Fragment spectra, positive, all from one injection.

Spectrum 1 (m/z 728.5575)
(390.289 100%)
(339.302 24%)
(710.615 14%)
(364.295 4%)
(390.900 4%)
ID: Tentatively the lipid PE 36:1 (C41H80NO8P, [M+H-H2O]+). (p = 0.66). Observed at 48.9 min.

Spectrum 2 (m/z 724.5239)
(364.283 100%) = C22H38NO3+
(361.279 30%)
(706.581 15%)
(681.528 5%)
ID: Ion formula probably C41H75NO7P+. A better scan would help confirm this. (p = 0.84). Observed at 50.7 min.

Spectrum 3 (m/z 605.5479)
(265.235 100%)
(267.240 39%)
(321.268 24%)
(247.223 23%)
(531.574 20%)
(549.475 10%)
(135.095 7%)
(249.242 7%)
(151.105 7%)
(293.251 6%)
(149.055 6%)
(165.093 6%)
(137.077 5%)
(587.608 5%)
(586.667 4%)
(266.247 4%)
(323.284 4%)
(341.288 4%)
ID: Ion formula probably C39H73O4+. A better scan would help confirm this. Some main peaks are unassigned, so the spectrum may be mixed. Observed at 50.2 min.

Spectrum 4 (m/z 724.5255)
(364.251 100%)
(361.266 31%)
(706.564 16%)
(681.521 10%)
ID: Ion formula C41H75NO7P+; adduct and structure open. A better scan would help confirm this. Observed at 49.7 min.

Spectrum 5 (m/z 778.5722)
(392.317 100%) = C24H42NO3+
(387.307 43%)
(760.627 15%)
(637.593 11%) = C44H77O2+
(418.324 5%)
ID: Ion formula probably C45H81NO7P+. A better scan would help confirm this. (p = 0.77). Observed at 50.4 min.

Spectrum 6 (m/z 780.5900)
(184.073 100%) = C5H15NO4P+
(262.253 52%) = C18H32N+
(95.086 20%) = C7H11+
(388.291 15%)
(91.054 15%) = C7H7+
(356.293 15%) = C24H38NO+
(93.070 12%) = C7H9+
(107.086 10%) = C8H11+
(121.101 10%) = C9H13+
(119.085 10%) = C9H11+
(294.315 8%) = C20H40N+
(105.070 8%) = C8H9+
(131.085 8%) = C10H11+
(145.101 8%) = C11H13+
(109.101 8%) = C8H13+
(250.253 8%) = C17H32N+
(133.101 8%) = C10H13+
(389.298 8%)
ID: Ion formula probably C45H83NO7P+. Likely class: Glycerophospholipids. (p = 0.86). Observed at 50.1 min.

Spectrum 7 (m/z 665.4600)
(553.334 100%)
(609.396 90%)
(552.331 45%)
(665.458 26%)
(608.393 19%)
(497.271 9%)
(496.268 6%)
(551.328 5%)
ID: Ion formula probably C42H64O4P+. What was isolated is the M+2 isotope of that ion. Observed at 50.1 min.

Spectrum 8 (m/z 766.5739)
(378.267 100%)
(625.567 76%) = C39H78O3P+
(389.295 44%)
(184.018 31%)
(406.281 24%)
(748.603 18%)
(707.549 7%)
(392.288 5%)
(361.279 5%)
(611.558 4%)
ID: Ion formula probably C44H81NO7P+. A better scan would help confirm this. (p = 0.88). Observed at 50.0 min.

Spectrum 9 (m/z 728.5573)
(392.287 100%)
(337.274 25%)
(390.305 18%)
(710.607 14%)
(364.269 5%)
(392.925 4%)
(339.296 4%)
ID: Ion formula probably C41H79NO7P+. A better scan would help confirm this. Observed at 50.0 min.

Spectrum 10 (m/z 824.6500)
(184.037 100%) = C4H11NO5P+
(185.033 13%)
(683.664 10%)
(824.652 4%) = C48H91NO7P+ (precursor)
ID: Ion formula probably C48H91NO7P+. A better scan would help confirm this. (p = 0.77). Observed at 50.3 min.

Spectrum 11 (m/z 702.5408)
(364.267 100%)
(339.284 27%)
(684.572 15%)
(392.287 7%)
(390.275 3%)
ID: Ion formula probably C39H77NO7P+. Observed at 49.8 min.

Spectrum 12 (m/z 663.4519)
(551.328 100%) = C34H48O4P+
(607.390 80%) = C38H56O4P+ (loss of C4H8)
(495.265 36%) = C30H40O4P+
(663.453 25%) = C42H64O4P+ (precursor)
(439.203 4%) = C26H32O4P+
ID: [M+H]+ of C42H63O4P; best candidate, uncertain: Tris(2,4-di-tert-butylphenyl)phosphate, CC(C)(C)c1ccc(OP(=O)(Oc2ccc(C(C)(C)C)cc2C(C)(C)C)Oc2ccc(C(C)(C)C)cc2C(C)(C)C)c(C(C)(C)C)c1. Likely class: Organic phosphoric acids and derivatives. (p = 0.50). Observed at 49.9 min.
Chance of each structure for C42H63O4P [M+H]+: 50% Tris(2,4-di-tert-butylphenyl)phosphate, CC(C)(C)c1ccc(OP(=O)(Oc2ccc(C(C)(C)C)cc2C(C)(C)C)Oc2ccc(C(C)(C)C)cc2C(C)(C)C)c(C(C)(C)C)c1 | 50% something else

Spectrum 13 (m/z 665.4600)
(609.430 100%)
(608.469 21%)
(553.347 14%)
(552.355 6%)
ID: Ion formula probably C42H64O4P+. What was isolated is the M+2 isotope of that ion. Observed at 49.1 min.

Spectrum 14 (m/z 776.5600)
(392.283 100%)
(385.276 40%) = C28H35N+•
(184.027 26%) = C8H9O3P+•
(758.601 16%)
(390.292 10%)
(733.561 10%)
(635.594 9%)
(591.575 6%)
(732.561 5%)
(387.297 4%)
(392.942 4%)
(184.994 4%)
ID: Ion formula probably C45H79NO7P+. A better scan would help confirm this. (p = 0.68). Observed at 50.3 min.

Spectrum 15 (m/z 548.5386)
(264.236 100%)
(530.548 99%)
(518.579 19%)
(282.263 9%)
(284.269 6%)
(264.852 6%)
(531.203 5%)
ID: Ion formula C36H70NO2+; adduct and structure open. A better scan would help confirm this. Some main peaks are unassigned, so the spectrum may be mixed. Observed at 50.4 min.

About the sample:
Source: Homo sapiens
MS platform: LTQ Orbitrap Velos
Preparation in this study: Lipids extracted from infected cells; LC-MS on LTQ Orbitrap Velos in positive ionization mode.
Material: cells
Treatment: icSARS-CoV infection
Time: 60 h post-infection
Dose: MOI 5
Method: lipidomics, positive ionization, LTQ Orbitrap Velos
Strain: 2B4
Project: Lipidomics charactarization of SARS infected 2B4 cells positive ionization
Tags: proteomics
MassIVE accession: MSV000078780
